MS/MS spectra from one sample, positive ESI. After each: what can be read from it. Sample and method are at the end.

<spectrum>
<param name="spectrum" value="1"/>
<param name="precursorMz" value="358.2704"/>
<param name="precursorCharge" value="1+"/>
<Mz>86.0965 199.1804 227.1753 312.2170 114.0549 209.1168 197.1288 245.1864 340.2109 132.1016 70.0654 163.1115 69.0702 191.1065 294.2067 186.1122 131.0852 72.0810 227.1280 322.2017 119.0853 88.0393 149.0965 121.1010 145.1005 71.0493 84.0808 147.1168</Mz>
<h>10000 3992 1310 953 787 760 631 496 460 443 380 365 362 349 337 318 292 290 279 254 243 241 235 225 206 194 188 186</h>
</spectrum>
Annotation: Ion C18H36N3O4+, likely [M+H]+ of C18H35N3O4; structure open. Elutes at 3.1 min.
Possible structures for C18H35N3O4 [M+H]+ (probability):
  Leu-leu-leu, CC(C)CC(N)C(=O)NC(CC(C)C)C(=O)NC(CC(C)C)C(=O)O, p=0.15
  Ile-Ile-Ile, CCC(C)C(N)C(=O)NC(C(=O)NC(C(=O)O)C(C)CC)C(C)CC, p=0.04
  not listed, p=0.81
Peak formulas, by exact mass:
  86.0965: C5H12N+
  114.0549: C5H8NO2+
  132.1016: C6H14NO2+
  197.1288: C10H17N2O2+
  199.1804: C11H23N2O+
  227.1753: C12H23N2O2+
  245.1864: C12H25N2O3+
  312.2170: C17H30NO4+ loss of CH6N2

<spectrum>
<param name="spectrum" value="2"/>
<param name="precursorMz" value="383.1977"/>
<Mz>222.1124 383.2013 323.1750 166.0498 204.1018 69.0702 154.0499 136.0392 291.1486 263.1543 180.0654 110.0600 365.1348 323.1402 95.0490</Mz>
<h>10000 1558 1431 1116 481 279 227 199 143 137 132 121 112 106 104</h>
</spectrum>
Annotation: Ranked ion formulas (unconfirmed): C22H27N2O4+ (score 0.22, explains 93%). Elutes at 3.2 min.

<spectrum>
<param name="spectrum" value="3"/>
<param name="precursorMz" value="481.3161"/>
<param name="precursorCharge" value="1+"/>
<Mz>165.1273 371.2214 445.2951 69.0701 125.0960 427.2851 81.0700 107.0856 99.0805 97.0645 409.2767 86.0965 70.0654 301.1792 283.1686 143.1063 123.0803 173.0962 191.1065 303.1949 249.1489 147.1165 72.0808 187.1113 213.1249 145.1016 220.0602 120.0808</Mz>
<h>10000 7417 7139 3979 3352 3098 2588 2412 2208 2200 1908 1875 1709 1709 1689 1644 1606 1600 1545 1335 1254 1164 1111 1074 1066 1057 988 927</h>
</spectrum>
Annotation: Mass differences fit 2 H2O to 445.2951, 3 H2O to 427.2851. Low-mass fragments fit 165.1273 C11H17O+, 145.1016 C11H13+, 143.1063 C8H15O2+, 125.0960 C8H13O+, 123.0803 C8H11O+, 120.0808 C8H10N+, 107.0856 C8H11+, 99.0805 C6H11O+, 97.0645 C6H9O+, 86.0965 C5H12N+, 81.0700 C6H9+, 72.0808 C4H10N+, 70.0654 C4H8N+, 69.0701 C5H9+. Elutes at 3.1 min.

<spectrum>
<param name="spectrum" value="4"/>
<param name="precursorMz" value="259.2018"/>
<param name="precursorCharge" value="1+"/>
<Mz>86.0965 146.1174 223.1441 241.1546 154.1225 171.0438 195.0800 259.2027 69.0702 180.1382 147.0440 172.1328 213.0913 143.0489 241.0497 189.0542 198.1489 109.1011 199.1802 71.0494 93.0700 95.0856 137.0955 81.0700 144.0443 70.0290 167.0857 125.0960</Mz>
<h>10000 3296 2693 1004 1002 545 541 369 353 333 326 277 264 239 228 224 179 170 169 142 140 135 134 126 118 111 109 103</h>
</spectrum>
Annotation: Likely Leu-leu-ome, COC(=O)C(CC(C)C)NC(=O)C(N)CC(C)C or a close isomer (C13H26N2O3, [M+H]+). Likely class: Carboxylic acids and derivatives. Elutes at 3.1 min.
Possible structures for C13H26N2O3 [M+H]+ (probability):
  Leu-leu-ome, COC(=O)C(CC(C)C)NC(=O)C(N)CC(C)C, p=0.49
  not listed, p=0.51
Peak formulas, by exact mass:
  86.0965: C5H12N+
  146.1174: C7H16NO2+
  154.1225: C9H16NO+
  259.2027: C13H27N2O3+ (precursor)

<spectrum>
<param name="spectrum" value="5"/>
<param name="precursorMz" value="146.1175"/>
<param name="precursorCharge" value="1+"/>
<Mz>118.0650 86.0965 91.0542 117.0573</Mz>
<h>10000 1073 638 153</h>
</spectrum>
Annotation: Ion formula C7H16NO2+; adduct and structure open. Some main peaks are unassigned, so the spectrum may be mixed. Elutes at 3.0 min.

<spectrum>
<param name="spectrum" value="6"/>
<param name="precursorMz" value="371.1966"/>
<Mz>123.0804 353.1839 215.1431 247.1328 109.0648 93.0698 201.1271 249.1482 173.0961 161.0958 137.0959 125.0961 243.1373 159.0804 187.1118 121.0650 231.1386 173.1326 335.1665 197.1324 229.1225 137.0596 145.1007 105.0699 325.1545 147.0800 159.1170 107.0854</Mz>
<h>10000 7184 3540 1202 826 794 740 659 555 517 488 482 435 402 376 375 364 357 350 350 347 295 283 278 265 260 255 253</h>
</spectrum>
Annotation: Ion C21H27N2O4+, likely [M+H]+ of C21H26N2O4; structure open. Elutes at 3.0 min.
Possible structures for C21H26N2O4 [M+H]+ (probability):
  Ciladopa, COc1ccc(C(O)CN2CCN(c3cccccc3=O)CC2)cc1OC, p=0.12
  CC1=CCCC2=CC(CC(C)=CC3OC(=O)C4(CN=NC4)C3CC1)OC2=O, p=0.04
  not listed, p=0.84
Peak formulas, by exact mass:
  93.0698: C7H9+
  109.0648: C7H9O+
  123.0804: C8H11O+
  125.0961: C8H13O+
  137.0959: C9H13O+
  159.0804: C11H11O+
  161.0958: C11H13O+
  173.0961: C12H13O+
  201.1271: C14H17O+
  215.1431: C15H19O+
  243.1373: C16H19O2+
  247.1328: C15H19O3+
  249.1482: C15H21O3+

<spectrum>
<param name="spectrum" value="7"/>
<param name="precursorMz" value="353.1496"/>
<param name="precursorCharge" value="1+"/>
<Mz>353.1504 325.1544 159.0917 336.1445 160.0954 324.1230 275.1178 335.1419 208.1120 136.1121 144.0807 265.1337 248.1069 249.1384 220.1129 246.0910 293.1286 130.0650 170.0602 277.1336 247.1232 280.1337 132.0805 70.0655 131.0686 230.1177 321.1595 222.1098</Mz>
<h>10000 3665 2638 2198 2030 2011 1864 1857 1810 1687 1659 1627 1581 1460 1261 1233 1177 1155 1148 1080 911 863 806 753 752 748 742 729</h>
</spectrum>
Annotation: Tentative composition C20H21N2O4+. Elutes at 3.2 min.
Peak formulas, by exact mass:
  70.0655: C4H8N+
  130.0650: C9H8N+
  132.0805: C9H10N+
  136.1121: C9H14N+
  144.0807: C10H10N+
  159.0917: C10H11N2+
  170.0602: C11H8NO+
  208.1120: C15H14N+
  220.1129: C16H14N+
  230.1177: C14H16NO2+
  246.0910: C17H12NO+
  247.1232: C17H15N2+
  248.1069: C17H14NO+
  249.1384: C17H17N2+
  265.1337: C17H17N2O+ loss of C3H4O3
  275.1178: C18H15N2O+ loss of C2H6O3
  277.1336: C18H17N2O+ loss of C2H4O3
  280.1337: C18H18NO2+ loss of C2H3NO2
  293.1286: C18H17N2O2+ loss of C2H4O2
  324.1230: C19H18NO4+ loss of CH3N
  325.1544: C19H21N2O3+ loss of CO
  353.1504: C20H21N2O4+ (precursor)

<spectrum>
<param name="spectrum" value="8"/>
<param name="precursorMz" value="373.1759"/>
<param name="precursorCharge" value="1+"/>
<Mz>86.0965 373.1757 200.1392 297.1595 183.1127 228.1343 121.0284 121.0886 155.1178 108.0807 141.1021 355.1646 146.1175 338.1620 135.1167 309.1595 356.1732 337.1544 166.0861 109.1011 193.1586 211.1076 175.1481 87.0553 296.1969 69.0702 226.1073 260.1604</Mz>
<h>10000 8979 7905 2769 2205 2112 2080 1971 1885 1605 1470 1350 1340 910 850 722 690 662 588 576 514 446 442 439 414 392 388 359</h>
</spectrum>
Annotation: Mass differences fit H2O to 355.1646. Low-mass fragments fit 155.1178 C8H15N2O+, 146.1175 C7H16NO2+, 141.1021 C7H13N2O+, 109.1011 C8H13+, 108.0807 C7H10N+, 86.0965 C5H12N+. Elutes at 3.2 min.

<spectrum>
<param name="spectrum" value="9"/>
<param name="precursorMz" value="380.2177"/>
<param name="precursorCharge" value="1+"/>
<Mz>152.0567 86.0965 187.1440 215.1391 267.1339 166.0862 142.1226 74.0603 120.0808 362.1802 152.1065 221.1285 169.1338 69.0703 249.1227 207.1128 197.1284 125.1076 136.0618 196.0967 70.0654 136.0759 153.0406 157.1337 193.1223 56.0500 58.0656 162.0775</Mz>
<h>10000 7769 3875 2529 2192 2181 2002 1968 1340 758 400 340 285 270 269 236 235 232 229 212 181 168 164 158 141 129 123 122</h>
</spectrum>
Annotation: Ion formula C19H30N3O5+; adduct and structure open. Likely class: Polypeptides. Elutes at 2.9 min.
Peak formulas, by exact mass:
  74.0603: C3H8NO+
  86.0965: C5H12N+
  120.0808: C8H10N+
  142.1226: C8H16NO+
  152.1065: C9H14NO+
  166.0862: C9H12NO2+
  187.1440: C9H19N2O2+
  215.1391: C10H19N2O3+
  267.1339: C13H19N2O4+

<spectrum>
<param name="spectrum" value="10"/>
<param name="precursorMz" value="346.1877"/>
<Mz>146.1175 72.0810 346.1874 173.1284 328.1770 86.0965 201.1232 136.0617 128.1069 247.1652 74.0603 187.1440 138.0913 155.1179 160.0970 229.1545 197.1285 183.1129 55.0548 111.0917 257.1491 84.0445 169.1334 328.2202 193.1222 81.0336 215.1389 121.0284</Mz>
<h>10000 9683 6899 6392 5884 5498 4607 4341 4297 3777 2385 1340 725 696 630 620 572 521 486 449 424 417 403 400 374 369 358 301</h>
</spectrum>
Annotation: Tentative composition C17H24N5O3+. Another ion of the same compound would help confirm this. Elutes at 3.0 min.
Peak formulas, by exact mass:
  55.0548: C4H7+
  72.0810: C4H10N+
  74.0603: C3H8NO+
  84.0445: C4H6NO+
  86.0965: C5H12N+
  111.0917: C6H11N2+
  128.1069: C7H14NO+
  136.0617: C5H6N5+
  138.0913: C8H12NO+
  146.1175: C7H16NO2+
  155.1179: C8H15N2O+
  160.0970: C7H14NO3+
  169.1334: C9H17N2O+
  173.1284: C8H17N2O2+
  183.1129: C9H15N2O2+
  187.1440: C9H19N2O2+
  197.1285: C10H17N2O2+
  201.1232: C9H17N2O3+
  229.1545: C11H21N2O3+
  328.1770: C17H22N5O2+ loss of H2O
  346.1874: C17H24N5O3+ (precursor)

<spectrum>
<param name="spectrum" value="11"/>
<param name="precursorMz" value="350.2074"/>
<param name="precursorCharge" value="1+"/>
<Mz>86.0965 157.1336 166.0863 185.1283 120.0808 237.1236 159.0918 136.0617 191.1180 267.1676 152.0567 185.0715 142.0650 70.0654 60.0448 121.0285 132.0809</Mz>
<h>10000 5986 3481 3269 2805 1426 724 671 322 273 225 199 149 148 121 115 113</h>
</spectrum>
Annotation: Likely Ile-Ala-Phe, CCC(C)C(N)C(=O)NC(C)C(=O)NC(Cc1ccccc1)C(=O)O or a close isomer (C18H27N3O4, [M+H]+). Elutes at 3.0 min.
Possible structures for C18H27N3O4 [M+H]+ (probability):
  Ile-Ala-Phe, CCC(C)C(N)C(=O)NC(C)C(=O)NC(Cc1ccccc1)C(=O)O, p=0.73
  Leu-Ala-Phe, CC(C)CC(N)C(=O)NC(C)C(=O)NC(Cc1ccccc1)C(=O)O, p=0.06
  not listed, p=0.21
Peak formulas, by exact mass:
  86.0965: C5H12N+
  120.0808: C8H10N+
  157.1336: C8H17N2O+
  159.0918: C10H11N2+
  166.0863: C9H12NO2+
  185.1283: C9H17N2O2+
  237.1236: C12H17N2O3+

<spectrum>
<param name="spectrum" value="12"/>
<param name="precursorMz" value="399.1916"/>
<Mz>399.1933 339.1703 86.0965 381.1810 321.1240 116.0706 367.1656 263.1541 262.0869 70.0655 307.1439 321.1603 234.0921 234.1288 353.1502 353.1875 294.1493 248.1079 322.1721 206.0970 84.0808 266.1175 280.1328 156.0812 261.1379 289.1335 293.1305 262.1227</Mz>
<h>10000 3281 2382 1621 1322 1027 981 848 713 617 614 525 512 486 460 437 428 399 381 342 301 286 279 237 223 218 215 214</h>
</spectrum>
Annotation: Tentative composition C22H27N2O5+. Elutes at 2.9 min.
Peak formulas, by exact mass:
  70.0655: C4H8N+
  84.0808: C5H10N+
  86.0965: C5H12N+
  116.0706: C5H10NO2+
  156.0812: C11H10N+
  206.0970: C15H12N+
  234.0921: C16H12NO+
  248.1079: C17H14NO+
  261.1379: C18H17N2+
  262.1227: C18H16NO+
  263.1541: C18H19N2+
  266.1175: C17H16NO2+
  280.1328: C18H18NO2+
  289.1335: C19H17N2O+
  294.1493: C19H20NO2+
  307.1439: C19H19N2O2+ loss of C3H8O3
  321.1240: C19H17N2O3+ loss of C3H10O2
  321.1603: C20H21N2O2+ loss of C2H6O3
  339.1703: C20H23N2O3+ loss of C2H4O2
  353.1502: C20H21N2O4+ loss of C2H6O
  367.1656: C21H23N2O4+ loss of CH4O
  381.1810: C22H25N2O4+ loss of H2O
  399.1933: C22H27N2O5+ (precursor)

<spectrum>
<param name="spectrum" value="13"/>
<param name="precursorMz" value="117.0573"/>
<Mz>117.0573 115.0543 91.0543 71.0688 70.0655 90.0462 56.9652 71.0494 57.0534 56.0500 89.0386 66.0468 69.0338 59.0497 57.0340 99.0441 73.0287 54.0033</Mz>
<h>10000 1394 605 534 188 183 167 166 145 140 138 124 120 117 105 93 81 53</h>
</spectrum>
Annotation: Mass differences fit HCN to 90.0462. Low-mass fragments fit 89.0386 C7H5+, 56.0500 C3H6N+. Elutes at 3.0 min.

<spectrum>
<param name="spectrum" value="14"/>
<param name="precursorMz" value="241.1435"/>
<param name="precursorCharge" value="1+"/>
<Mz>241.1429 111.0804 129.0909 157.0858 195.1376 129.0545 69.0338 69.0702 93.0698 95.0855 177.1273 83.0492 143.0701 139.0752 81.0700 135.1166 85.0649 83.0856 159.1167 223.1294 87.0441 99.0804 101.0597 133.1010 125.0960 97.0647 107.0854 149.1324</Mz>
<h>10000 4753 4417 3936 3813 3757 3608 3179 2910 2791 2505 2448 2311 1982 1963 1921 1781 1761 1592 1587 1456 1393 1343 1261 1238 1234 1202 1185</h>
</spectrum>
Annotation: Ion C13H21O4+, likely [M+H]+ of C13H20O4; structure open. Elutes at 3.1 min.
Peak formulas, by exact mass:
  69.0338: C4H5O+
  69.0702: C5H9+
  81.0700: C6H9+
  83.0492: C5H7O+
  83.0856: C6H11+
  85.0649: C5H9O+
  87.0441: C4H7O2+
  93.0698: C7H9+
  95.0855: C7H11+
  97.0647: C6H9O+
  99.0804: C6H11O+
  101.0597: C5H9O2+
  107.0854: C8H11+
  111.0804: C7H11O+
  125.0960: C8H13O+
  129.0545: C6H9O3+
  129.0909: C7H13O2+
  139.0752: C8H11O2+
  143.0701: C7H11O3+ loss of C6H10O
  149.1324: C11H17+ loss of C2H4O4
  157.0858: C8H13O3+ loss of C5H8O
  159.1167: C12H15+ loss of CH6O4
  177.1273: C12H17O+ loss of CH2O2 + H2O
  195.1376: C12H19O2+ loss of CH2O2
  241.1429: C13H21O4+ (precursor)

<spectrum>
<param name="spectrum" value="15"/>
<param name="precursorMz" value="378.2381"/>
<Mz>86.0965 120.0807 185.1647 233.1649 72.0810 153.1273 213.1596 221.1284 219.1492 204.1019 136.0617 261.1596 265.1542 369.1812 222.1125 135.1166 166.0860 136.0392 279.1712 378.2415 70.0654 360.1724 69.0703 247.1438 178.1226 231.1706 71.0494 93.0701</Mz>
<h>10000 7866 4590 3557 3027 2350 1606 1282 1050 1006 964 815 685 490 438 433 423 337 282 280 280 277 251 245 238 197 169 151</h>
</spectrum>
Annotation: [M+H]+ of C20H31N3O4; a weak lead is Val-Ile-Phe, CCC(C)C(NC(=O)C(N)C(C)C)C(=O)NC(Cc1ccccc1)C(=O)O or something close to it. Likely class: Polypeptides. Elutes at 3.1 min.
Possible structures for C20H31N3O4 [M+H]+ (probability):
  Val-Leu-Phe, CC(C)CC(NC(=O)C(N)C(C)C)C(=O)NC(Cc1ccccc1)C(=O)O, p=0.19
  Val-Ile-Phe, CCC(C)C(NC(=O)C(N)C(C)C)C(=O)NC(Cc1ccccc1)C(=O)O, p=0.08
  not listed, p=0.73
Peak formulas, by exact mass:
  72.0810: C4H10N+
  86.0965: C5H12N+
  120.0807: C8H10N+
  153.1273: C10H17O+
  166.0860: C9H12NO2+
  185.1647: C10H21N2O+
  204.1019: C12H14NO2+
  213.1596: C11H21N2O2+
  219.1492: C13H19N2O+
  221.1284: C12H17N2O2+
  222.1125: C12H16NO3+
  233.1649: C14H21N2O+
  261.1596: C15H21N2O2+
  265.1542: C14H21N2O3+
  378.2415: C20H32N3O4+ (precursor)

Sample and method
Source given for the study: environmental samples
MS platform: Q Exactive
Method: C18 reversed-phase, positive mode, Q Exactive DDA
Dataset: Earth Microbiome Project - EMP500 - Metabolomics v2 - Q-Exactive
